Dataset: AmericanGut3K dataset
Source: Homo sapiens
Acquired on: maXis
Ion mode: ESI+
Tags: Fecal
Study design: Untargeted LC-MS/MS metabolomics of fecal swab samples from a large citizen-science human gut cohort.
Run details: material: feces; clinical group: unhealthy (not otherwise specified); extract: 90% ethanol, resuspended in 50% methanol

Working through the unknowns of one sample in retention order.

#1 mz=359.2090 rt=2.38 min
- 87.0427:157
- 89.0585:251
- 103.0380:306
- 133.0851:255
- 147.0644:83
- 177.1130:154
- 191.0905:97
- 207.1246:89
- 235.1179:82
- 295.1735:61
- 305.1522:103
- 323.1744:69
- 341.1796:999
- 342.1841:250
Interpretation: Likely magnesium adduct ion: MgC17H35O4S+.

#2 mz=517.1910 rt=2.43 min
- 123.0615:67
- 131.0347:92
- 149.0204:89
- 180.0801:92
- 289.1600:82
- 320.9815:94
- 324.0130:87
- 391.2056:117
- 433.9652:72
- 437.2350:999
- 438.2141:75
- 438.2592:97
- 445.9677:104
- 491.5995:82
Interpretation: Best ion formula, uncertain: C18H38NaO13S+. Another ion of the same compound would help confirm this.
Peaks:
  131.0347 C5H7O4+
  437.2350 C18H38NaO10+ (SO3 lost)

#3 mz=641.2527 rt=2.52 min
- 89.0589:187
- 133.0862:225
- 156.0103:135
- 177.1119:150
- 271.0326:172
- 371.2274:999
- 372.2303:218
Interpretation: Small ions: 133.0862 C6H13O3+, 89.0589 C4H9O2+. Possible markers: 133.0862 (polyethylene glycol unit), 89.0589 (polyethylene glycol unit).

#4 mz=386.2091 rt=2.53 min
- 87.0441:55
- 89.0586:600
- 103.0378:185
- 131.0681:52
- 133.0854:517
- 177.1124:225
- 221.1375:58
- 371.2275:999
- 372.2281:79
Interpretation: Likely magnesium adduct ion: MgC13H34N2O9+.

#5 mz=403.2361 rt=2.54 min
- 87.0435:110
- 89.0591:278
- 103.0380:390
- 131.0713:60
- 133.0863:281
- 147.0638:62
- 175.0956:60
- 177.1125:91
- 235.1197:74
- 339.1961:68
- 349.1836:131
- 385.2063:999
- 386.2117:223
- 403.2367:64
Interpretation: Likely magnesium adduct ion: MgC14H36N4O6Na+.

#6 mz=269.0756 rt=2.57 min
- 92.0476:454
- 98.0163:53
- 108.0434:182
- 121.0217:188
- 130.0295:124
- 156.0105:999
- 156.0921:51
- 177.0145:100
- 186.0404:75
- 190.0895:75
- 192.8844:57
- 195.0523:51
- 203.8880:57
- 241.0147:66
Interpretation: Best ion formula, uncertain: C12H14FN2O2S+. Likely class: Benzene and substituted derivatives.
Peaks:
  108.0434 C6H6NO+ (C6H8FNOS lost)
  121.0217 C3H6FN2S+ (C9H8O2 lost)
  156.0105 C6H6NO2S+ (C6H8FN lost)

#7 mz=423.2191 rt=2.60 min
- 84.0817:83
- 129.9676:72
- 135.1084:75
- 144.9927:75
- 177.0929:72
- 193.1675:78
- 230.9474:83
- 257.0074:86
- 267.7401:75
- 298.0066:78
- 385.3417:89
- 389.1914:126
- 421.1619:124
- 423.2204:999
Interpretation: Best ion formula, uncertain: C26H32ClN2O+. This scan alone may not settle the call.

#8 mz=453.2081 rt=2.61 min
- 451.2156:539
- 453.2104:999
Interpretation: Best ion formula, uncertain: C18H38KO10+. Another ion of the same compound would help confirm this.

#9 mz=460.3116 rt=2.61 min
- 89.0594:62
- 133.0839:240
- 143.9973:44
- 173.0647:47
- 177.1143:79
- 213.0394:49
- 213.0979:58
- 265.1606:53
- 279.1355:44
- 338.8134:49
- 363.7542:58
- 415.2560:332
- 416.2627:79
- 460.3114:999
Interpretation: Best ion formula, uncertain: C20H46NO10+. This scan alone may not settle the call.

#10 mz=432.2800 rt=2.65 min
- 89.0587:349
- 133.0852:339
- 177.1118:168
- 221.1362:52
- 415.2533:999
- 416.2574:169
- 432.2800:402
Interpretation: [M+NH4]+ of C18H38O10, probably Nonaethylene glycol, OCCOCCOCCOCCOCCOCCOCCOCCOCCO.
Peaks:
  89.0587 C4H9O2+ (*CCOCCO)
  133.0852 C6H13O3+ (*CCOCCOCCO)
  177.1118 C8H17O4+ (*CCOCCOCCOCCO)
  415.2533 C18H39O10+ (NH3 lost)
  432.2800 precursor
Structure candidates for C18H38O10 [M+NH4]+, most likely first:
  Nonaethylene glycol, OCCOCCOCCOCCOCCOCCOCCOCCOCCO, p=0.87
  other, p=0.13

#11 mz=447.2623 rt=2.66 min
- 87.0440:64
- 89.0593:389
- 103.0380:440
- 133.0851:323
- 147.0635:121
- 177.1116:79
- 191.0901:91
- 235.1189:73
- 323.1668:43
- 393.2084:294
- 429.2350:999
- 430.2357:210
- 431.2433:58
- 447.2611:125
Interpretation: Small ions: 103.0380 C4H7O3+, 89.0593 C4H9O2+, 87.0440 C4H7O2+. Possible markers: 89.0593 (polyethylene glycol unit).

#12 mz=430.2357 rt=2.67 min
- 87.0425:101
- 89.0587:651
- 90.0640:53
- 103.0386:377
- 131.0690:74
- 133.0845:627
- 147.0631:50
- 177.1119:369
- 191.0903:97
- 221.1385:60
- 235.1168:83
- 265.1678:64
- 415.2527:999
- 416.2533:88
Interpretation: Small ions: 103.0386 C4H7O3+, 89.0587 C4H9O2+. Possible markers: 89.0587 (polyethylene glycol unit).

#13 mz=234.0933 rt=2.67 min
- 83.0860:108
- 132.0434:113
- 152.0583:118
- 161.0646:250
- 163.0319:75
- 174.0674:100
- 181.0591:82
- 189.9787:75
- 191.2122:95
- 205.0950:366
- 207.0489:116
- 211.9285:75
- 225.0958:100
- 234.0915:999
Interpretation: Small ions: 83.0860 C6H11+.

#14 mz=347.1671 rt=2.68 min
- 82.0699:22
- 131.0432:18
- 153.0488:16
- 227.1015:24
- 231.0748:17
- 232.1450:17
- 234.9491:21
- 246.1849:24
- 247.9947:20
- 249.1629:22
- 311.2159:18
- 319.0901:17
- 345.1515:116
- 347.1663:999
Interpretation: Best ion formula, uncertain: C14H28NaO8+. Another ion of the same compound would help confirm this.

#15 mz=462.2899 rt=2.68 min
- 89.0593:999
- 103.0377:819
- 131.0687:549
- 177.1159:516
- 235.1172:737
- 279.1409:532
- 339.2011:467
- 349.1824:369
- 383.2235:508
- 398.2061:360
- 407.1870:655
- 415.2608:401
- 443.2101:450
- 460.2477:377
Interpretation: Small ions: 89.0593 C4H9O2+. Possible markers: 89.0593 (polyethylene glycol unit).

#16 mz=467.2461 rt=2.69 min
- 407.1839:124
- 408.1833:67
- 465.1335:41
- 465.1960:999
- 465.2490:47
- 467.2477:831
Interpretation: Best ion formula, uncertain: C19H40NaO11+. Another ion of the same compound would help confirm this.

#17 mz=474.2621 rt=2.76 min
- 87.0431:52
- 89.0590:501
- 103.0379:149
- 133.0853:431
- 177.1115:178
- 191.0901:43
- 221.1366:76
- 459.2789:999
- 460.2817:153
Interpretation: Small ions: 103.0379 C4H7O3+, 89.0590 C4H9O2+, 87.0431 C4H7O2+. Possible markers: 89.0590 (polyethylene glycol unit).

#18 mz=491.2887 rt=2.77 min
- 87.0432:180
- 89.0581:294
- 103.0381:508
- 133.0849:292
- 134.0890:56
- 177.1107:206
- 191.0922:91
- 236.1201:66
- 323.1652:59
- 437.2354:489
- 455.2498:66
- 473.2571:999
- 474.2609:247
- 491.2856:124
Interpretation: Best ion formula, uncertain: C28H44O5P+. This spectrum alone may not be enough to confirm it.

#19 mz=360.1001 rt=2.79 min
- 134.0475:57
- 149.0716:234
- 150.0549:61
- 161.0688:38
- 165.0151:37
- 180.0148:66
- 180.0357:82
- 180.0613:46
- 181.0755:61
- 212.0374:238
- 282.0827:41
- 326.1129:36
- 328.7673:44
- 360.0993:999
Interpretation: Tentatively Omeprazole sulfide 5-carboxylic acid, COc1ccc2nc(SCc3ncc(C(=O)O)c(OC)c3C)[nH]c2c1 (C17H17N3O4S, [M+H]+). Likely class: Benzimidazoles.
Peaks:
  134.0475 C7H6N2O+•
  149.0716 C8H9N2O+
  150.0549 C8H8NO2+
  180.0357 C8H8N2OS+•
  181.0755 C12H9N2+ (C5H9NO4S lost)
  212.0374 C9H10NO3S+ (C8H8N2O lost)
  282.0827 C16H14N2OS+•
  326.1129 C17H16N3O4+ (H2S lost)
  360.0993 precursor
Structure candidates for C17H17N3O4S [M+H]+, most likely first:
  Omeprazole sulfide 5-carboxylic acid, COc1ccc2nc(SCc3ncc(C(=O)O)c(OC)c3C)[nH]c2c1, p=0.52
  COC(=O)c1c[nH]c(CSc2nc3ccc(OC)cc3[nH]2)c(C)c1=O (in silico), p=0.06
  other, p=0.42

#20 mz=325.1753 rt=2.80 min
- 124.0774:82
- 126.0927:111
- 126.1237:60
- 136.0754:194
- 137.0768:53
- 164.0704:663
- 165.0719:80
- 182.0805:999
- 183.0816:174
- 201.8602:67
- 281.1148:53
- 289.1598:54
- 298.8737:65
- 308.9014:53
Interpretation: Composition C16H25N2O5+; not identified further. This scan alone may not settle the call.
Peaks:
  136.0754 C8H10NO+ (C8H15NO4 lost)
  164.0704 C9H10NO2+ (C7H15NO3 lost)
  182.0805 C9H12NO3+ (C7H13NO2 lost)

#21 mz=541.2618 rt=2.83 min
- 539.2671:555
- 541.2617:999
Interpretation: Best ion formula, uncertain: C22H46KO12+. Another ion of the same compound would help confirm this.

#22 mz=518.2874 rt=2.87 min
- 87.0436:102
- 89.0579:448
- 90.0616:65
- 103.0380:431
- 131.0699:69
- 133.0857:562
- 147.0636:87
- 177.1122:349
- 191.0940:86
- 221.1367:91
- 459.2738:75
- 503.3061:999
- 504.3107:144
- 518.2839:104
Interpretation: Small ions: 103.0380 C4H7O3+, 87.0436 C4H7O2+.

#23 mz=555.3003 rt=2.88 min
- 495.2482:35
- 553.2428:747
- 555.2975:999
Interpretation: Best ion formula, uncertain: C23H48NaO13+. Another ion of the same compound would help confirm this.

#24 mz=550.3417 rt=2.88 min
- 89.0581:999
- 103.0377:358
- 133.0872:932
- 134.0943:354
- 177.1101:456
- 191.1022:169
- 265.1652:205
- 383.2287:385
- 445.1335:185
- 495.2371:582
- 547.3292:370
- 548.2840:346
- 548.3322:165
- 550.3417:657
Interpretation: Composition C23H52NO13+; not identified further. This scan alone may not settle the call. Some main peaks are unassigned, so the spectrum may be mixed.

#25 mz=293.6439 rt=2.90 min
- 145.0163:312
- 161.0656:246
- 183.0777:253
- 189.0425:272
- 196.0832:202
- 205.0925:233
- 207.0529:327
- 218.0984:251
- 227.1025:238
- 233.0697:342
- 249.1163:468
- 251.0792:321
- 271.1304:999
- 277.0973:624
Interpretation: Unassigned.

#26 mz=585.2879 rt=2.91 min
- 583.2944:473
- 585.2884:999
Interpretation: Best ion formula, uncertain: C24H50KO13+. This scan alone may not settle the call.

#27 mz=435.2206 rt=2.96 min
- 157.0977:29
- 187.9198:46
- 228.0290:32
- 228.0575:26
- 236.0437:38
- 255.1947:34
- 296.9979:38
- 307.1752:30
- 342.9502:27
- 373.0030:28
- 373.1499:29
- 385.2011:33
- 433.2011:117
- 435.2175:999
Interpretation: Best ion formula, uncertain: C18H36NaO10+. Another ion of the same compound would help confirm this.

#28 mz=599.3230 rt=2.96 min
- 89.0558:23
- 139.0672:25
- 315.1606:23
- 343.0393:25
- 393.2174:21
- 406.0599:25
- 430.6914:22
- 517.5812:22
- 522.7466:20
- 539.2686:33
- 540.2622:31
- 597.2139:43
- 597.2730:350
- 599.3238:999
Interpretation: Best ion formula, uncertain: C25H52NaO14+. Another ion of the same compound would help confirm this.

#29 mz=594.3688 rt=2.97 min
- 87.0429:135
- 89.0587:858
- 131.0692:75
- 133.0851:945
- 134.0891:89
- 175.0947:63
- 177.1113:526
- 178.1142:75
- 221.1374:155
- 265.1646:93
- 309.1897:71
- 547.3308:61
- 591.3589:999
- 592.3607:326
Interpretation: Likely formula C25H52O14 ([M+NH4]+, ion C25H56NO14+). Likely class: Organooxygen compounds.
Peaks:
  87.0429 C4H7O2+
  89.0587 C4H9O2+
  131.0692 C6H11O3+
  133.0851 C6H13O3+
  177.1113 C8H17O4+
  221.1374 C10H21O5+
  265.1646 C12H25O6+
  309.1897 C14H29O7+
  547.3308 C24H51O13+ (CH5NO lost)
Structure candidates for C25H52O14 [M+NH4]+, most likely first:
  OCCOCCOCCOCCOCCOCCOCCOCCOCCOCCOCCOCCOCO (in silico), p=0.08
  OCCOCCOCCOCCOCCOCCOCCOCCOCCOCCOCCOCC(O)CO (in silico), p=0.05
  other, p=0.87
